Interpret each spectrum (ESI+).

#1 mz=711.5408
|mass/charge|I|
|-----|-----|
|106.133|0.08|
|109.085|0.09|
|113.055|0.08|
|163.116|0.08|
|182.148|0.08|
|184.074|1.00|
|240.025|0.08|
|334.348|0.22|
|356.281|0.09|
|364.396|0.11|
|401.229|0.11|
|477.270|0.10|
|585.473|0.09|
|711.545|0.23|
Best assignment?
Tentatively the lipid SM 35:4;O2 (C40H75N2O6P, [M+H]+). (p = 0.58). tR 8.8 min.

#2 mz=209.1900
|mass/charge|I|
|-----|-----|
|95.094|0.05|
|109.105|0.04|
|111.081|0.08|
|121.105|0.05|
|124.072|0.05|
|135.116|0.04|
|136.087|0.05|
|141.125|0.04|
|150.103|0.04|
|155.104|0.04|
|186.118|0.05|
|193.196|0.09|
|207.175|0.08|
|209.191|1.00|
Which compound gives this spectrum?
Fragments: 135.116 C10H15+, 111.081 C7H11O+. Tentative composition C14H25O+. tR 8.9 min.

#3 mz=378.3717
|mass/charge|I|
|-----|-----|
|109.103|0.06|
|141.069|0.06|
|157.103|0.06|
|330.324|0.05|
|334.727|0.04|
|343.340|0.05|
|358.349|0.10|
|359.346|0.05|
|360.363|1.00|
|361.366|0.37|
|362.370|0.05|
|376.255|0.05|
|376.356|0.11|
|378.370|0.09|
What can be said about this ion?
Precursor loses H2O to 360.363. Tentative composition C25H48NO+. (p = 0.89). tR 8.9 min.

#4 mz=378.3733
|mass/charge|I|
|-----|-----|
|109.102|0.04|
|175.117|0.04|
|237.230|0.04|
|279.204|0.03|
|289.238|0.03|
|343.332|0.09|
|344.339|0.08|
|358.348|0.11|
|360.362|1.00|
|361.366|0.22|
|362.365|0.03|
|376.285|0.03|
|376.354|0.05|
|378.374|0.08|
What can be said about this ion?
Precursor loses H2O to 360.362. Fragments: 360.362 C25H46N+, 109.102 C8H13+. Tentative composition C25H48NO+. (p = 0.79). tR 8.9 min.

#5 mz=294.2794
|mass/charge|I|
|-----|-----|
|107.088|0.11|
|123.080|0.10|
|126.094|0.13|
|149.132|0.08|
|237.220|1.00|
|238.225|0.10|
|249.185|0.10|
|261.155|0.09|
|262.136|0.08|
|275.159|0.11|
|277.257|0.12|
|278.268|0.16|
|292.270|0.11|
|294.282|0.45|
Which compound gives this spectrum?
Tentative composition C19H36NO+. (p = 0.81). tR 8.9 min.

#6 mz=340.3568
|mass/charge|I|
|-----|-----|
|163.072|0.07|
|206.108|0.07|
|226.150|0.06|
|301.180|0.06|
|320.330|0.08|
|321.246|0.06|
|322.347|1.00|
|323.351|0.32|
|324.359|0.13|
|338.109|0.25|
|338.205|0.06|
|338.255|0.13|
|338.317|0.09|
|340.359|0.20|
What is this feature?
Precursor loses H2O to 322.347. Tentative composition C22H46NO+. (p = 0.79). tR 9.0 min.

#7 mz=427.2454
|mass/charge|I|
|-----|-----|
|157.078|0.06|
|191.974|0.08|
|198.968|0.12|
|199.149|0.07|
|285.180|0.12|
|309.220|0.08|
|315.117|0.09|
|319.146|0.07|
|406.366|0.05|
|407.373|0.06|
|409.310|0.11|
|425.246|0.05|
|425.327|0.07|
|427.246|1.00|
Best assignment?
Tentative composition C24H36NaO5+. A better scan would help confirm this. tR 9.0 min.

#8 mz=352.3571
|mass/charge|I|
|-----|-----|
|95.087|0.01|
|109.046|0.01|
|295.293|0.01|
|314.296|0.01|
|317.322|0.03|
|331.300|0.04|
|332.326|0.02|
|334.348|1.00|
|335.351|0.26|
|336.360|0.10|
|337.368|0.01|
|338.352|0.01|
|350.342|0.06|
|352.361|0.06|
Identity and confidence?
Precursor loses H2O to 334.348. Tentative formulas, best first: C23H46NO+, score 0.90. If right, neutral C23H45NO, [M+H]+. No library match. tR 9.0 min.

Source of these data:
Sample origin: Tunicata
Instrument: Bruker Maxis qTOF
Preparation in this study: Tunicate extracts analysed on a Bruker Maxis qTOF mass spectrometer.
Sample metadata: method: Bruker Maxis qTOF; material: tunicate extract; setting: South Africa marine collection
Dataset: South African Tunicate Collection
